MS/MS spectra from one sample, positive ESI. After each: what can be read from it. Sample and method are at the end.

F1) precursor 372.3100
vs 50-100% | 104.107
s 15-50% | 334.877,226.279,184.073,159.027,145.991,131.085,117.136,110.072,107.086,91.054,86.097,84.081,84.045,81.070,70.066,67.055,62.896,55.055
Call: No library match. Tentative formulas, best first: C21H42NO4+ (73% of fragment height). Under C21H42NO4+: assigned ions: 131.085 C10H11+, 107.086 C8H11+, 104.107 C5H14NO+, 91.054 C7H7+, 86.097 C5H12N+, 84.081 C5H10N+, 84.045 C4H6NO+, 81.070 C6H9+, 70.066 C4H8N+, 67.055 C5H7+, 55.055 C4H7+. Retention 219 s.

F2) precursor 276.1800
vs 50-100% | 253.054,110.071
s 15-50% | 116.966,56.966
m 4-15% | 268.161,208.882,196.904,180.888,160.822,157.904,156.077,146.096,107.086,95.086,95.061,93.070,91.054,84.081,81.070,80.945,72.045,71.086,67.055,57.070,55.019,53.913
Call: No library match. No formula scored well. Small ions: 95.086 C7H11+, 95.061 C5H7N2+, 93.070 C7H9+, 91.054 C7H7+, 84.081 C5H10N+, 81.070 C6H9+, 72.045 C3H6NO+, 71.086 C5H11+, 67.055 C5H7+, 57.070 C4H9+, 55.019 C3H3O+. Retention 219 s.

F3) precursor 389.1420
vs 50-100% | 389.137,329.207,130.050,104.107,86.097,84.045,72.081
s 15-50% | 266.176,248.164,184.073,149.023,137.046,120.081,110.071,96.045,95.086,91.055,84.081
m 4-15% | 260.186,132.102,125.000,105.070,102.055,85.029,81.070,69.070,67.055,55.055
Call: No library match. No formula scored well. Small ions: 130.050 C5H8NO3+, 105.070 C8H9+, 104.107 C5H14NO+, 102.055 C4H8NO2+, 95.086 C7H11+, 91.055 C7H7+, 86.097 C5H12N+, 85.029 C4H5O2+, 84.081 C5H10N+, 84.045 C4H6NO+, 81.070 C6H9+, 72.081 C4H10N+, 69.070 C5H9+, 67.055 C5H7+, 55.055 C4H7+. Often a marker: 104.107 (choline), 91.055 (benzyl or tropylium), 84.081 (lysine or pipecolate immonium); isomers are possible. Retention 219 s.

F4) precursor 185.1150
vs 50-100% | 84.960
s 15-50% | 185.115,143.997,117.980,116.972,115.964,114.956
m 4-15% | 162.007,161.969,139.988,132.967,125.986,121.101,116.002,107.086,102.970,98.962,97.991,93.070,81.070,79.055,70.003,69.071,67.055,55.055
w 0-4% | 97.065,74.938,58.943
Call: Reads as inorganic or metal-containing ion. A better scan would help confirm this. (p = 0.78). Retention 219 s.

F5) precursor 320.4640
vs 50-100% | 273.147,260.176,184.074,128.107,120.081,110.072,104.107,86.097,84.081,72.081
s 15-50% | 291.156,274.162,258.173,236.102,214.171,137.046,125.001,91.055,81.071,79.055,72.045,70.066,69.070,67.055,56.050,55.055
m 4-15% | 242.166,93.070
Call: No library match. No formula scored well. Small ions: 120.081 C8H10N+, 104.107 C5H14NO+, 93.070 C7H9+, 91.055 C7H7+, 86.097 C5H12N+, 84.081 C5H10N+, 81.071 C6H9+, 79.055 C6H7+, 72.081 C4H10N+, 72.045 C3H6NO+, 70.066 C4H8N+, 69.070 C5H9+, 67.055 C5H7+, 56.050 C3H6N+, 55.055 C4H7+. Often a marker: 120.081 (phenylalanine immonium), 104.107 (choline), 91.055 (benzyl or tropylium); isomers are possible. Retention 220 s.

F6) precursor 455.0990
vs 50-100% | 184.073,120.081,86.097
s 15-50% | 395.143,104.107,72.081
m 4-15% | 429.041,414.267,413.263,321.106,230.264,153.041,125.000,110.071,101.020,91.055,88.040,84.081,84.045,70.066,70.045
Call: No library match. No formula scored well. Small ions: 104.107 C5H14NO+, 91.055 C7H7+, 88.040 C3H6NO2+, 86.097 C5H12N+, 84.081 C5H10N+, 84.045 C4H6NO+, 72.081 C4H10N+, 70.066 C4H8N+. Often a marker: 104.107 (choline); isomers are possible. Retention 220 s.

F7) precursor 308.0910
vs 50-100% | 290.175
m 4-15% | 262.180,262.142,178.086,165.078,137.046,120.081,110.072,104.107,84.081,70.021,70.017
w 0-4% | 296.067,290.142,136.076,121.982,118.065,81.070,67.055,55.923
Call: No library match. No formula scored well. Small ions: 104.107 C5H14NO+, 84.081 C5H10N+. Retention 220 s.

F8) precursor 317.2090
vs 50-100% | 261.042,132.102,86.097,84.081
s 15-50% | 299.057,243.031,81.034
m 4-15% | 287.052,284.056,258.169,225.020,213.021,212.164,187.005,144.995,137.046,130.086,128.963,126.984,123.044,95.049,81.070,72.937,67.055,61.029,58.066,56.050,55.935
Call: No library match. No formula scored well. Small ions: 86.097 C5H12N+, 84.081 C5H10N+, 67.055 C5H7+, 61.029 C2H5O2+, 58.066 C3H8N+. Often a marker: 84.081 (lysine or pipecolate immonium); isomers are possible. Retention 220 s.

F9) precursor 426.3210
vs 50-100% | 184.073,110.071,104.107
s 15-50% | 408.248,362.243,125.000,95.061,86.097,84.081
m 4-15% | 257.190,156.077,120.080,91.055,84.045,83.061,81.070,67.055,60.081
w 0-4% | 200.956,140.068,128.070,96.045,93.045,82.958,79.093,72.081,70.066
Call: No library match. No formula scored well. Small ions: 104.107 C5H14NO+, 95.061 C5H7N2+, 91.055 C7H7+, 86.097 C5H12N+, 84.081 C5H10N+, 81.070 C6H9+, 67.055 C5H7+, 60.081 C3H10N+. Often a marker: 104.107 (choline), 84.081 (lysine or pipecolate immonium); isomers are possible. Retention 220 s.

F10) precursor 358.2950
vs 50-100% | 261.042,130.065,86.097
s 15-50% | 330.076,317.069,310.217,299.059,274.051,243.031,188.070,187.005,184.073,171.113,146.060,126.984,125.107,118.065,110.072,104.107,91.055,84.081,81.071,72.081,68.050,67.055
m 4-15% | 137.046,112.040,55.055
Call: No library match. No formula scored well. Small ions: 125.107 C7H13N2+, 118.065 C8H8N+, 112.040 C5H6NO2+, 104.107 C5H14NO+, 91.055 C7H7+, 86.097 C5H12N+, 84.081 C5H10N+, 81.071 C6H9+, 72.081 C4H10N+, 68.050 C4H6N+, 67.055 C5H7+, 55.055 C4H7+. Often a marker: 104.107 (choline), 91.055 (benzyl or tropylium), 84.081 (lysine or pipecolate immonium); isomers are possible. Retention 221 s.

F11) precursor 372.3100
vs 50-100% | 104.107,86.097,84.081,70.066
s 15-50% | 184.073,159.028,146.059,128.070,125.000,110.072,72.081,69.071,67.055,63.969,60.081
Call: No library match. Tentative formulas, best first: C21H42NO4+ (84% of fragment height). Under C21H42NO4+: assigned ions: 128.070 C6H10NO2+, 104.107 C5H14NO+, 86.097 C5H12N+, 84.081 C5H10N+, 72.081 C4H10N+, 70.066 C4H8N+, 69.071 C5H9+, 67.055 C5H7+, 60.081 C3H10N+. Retention 221 s.

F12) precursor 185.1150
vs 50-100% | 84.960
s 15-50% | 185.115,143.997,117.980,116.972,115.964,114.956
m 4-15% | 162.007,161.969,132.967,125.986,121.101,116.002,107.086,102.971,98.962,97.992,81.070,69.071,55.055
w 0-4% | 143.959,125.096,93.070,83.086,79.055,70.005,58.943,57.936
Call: Reads as inorganic or metal-containing ion. A better scan would help confirm this. (p = 0.78). Retention 221 s.

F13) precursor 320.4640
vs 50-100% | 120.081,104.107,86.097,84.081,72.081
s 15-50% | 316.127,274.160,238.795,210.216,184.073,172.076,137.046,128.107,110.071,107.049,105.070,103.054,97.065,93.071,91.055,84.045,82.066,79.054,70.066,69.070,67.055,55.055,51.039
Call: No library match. No formula scored well. Small ions: 105.070 C8H9+, 104.107 C5H14NO+, 103.054 C8H7+, 93.071 C7H9+, 91.055 C7H7+, 86.097 C5H12N+, 84.081 C5H10N+, 84.045 C4H6NO+, 82.066 C5H8N+, 79.054 C6H7+, 72.081 C4H10N+, 70.066 C4H8N+, 69.070 C5H9+, 67.055 C5H7+, 55.055 C4H7+. Often a marker: 104.107 (choline), 91.055 (benzyl or tropylium), 84.081 (lysine or pipecolate immonium); isomers are possible. Retention 221 s.

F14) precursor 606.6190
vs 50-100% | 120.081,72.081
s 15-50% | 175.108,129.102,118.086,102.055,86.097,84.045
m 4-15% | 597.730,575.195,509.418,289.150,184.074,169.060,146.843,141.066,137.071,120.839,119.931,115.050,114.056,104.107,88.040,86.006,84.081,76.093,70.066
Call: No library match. Tentative formulas, best first: C40H80NO2+ (62% of fragment height). Under C40H80NO2+: fragments: 120.081 C8H10N+, 118.086 C5H12NO2+, 114.056 C5H8NO2+, 104.107 C5H14NO+, 102.055 C4H8NO2+, 88.040 C3H6NO2+, 86.097 C5H12N+, 84.081 C5H10N+, 84.045 C4H6NO+, 72.081 C4H10N+, 70.066 C4H8N+. Retention 221 s.

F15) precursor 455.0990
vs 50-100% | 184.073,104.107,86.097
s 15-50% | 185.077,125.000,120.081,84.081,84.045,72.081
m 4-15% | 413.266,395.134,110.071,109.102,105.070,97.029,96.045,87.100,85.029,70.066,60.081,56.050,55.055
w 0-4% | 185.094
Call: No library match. No formula scored well. Small ions: 109.102 C8H13+, 104.107 C5H14NO+, 86.097 C5H12N+, 85.029 C4H5O2+, 84.081 C5H10N+, 84.045 C4H6NO+, 72.081 C4H10N+, 70.066 C4H8N+, 60.081 C3H10N+, 56.050 C3H6N+, 55.055 C4H7+. Often a marker: 104.107 (choline), 84.081 (lysine or pipecolate immonium), 84.045 (glutamate or glutamine fragment); isomers are possible. Retention 221 s.

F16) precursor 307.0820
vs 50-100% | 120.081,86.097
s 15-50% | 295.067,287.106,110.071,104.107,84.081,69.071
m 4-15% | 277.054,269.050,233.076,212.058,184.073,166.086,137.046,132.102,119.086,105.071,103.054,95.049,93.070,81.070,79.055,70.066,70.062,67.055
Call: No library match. No formula scored well. Small ions: 105.071 C8H9+, 104.107 C5H14NO+, 86.097 C5H12N+, 84.081 C5H10N+, 81.070 C6H9+, 79.055 C6H7+, 70.066 C4H8N+, 69.071 C5H9+, 67.055 C5H7+. Often a marker: 104.107 (choline), 84.081 (lysine or pipecolate immonium); isomers are possible. Retention 222 s.

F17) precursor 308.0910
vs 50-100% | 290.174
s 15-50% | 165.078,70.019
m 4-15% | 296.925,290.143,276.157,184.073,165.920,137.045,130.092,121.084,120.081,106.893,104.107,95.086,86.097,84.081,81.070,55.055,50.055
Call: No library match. No formula scored well. Small ions: 104.107 C5H14NO+, 95.086 C7H11+, 86.097 C5H12N+, 84.081 C5H10N+, 81.070 C6H9+, 55.055 C4H7+. Retention 222 s.

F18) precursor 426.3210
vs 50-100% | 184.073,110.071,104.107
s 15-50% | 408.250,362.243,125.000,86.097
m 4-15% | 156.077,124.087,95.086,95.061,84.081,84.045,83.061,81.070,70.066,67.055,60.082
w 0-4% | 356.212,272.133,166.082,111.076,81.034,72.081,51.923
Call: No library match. No formula scored well. Small ions: 104.107 C5H14NO+, 95.061 C5H7N2+, 86.097 C5H12N+, 84.081 C5H10N+, 83.061 C4H7N2+, 81.070 C6H9+, 67.055 C5H7+, 60.082 C3H10N+. Often a marker: 104.107 (choline); isomers are possible. Retention 222 s.

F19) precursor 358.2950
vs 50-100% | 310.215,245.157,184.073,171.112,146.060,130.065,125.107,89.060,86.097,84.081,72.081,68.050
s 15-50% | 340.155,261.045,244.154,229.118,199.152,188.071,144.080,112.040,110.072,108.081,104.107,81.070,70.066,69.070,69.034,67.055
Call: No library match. No formula scored well. Small ions: 112.040 C5H6NO2+, 104.107 C5H14NO+, 89.060 C4H9O2+, 86.097 C5H12N+, 84.081 C5H10N+, 81.070 C6H9+, 72.081 C4H10N+, 70.066 C4H8N+, 69.070 C5H9+, 68.050 C4H6N+, 67.055 C5H7+. Often a marker: 104.107 (choline), 89.060 (polyethylene glycol unit), 84.081 (lysine or pipecolate immonium); isomers are possible. Retention 222 s.

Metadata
Species: Papio
Instrument: Q Exactive
Preparation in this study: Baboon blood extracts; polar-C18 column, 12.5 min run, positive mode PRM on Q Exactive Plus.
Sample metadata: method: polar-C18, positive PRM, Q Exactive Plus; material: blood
Project: Massive UTEP BB Pos PRM 04192019
MassIVE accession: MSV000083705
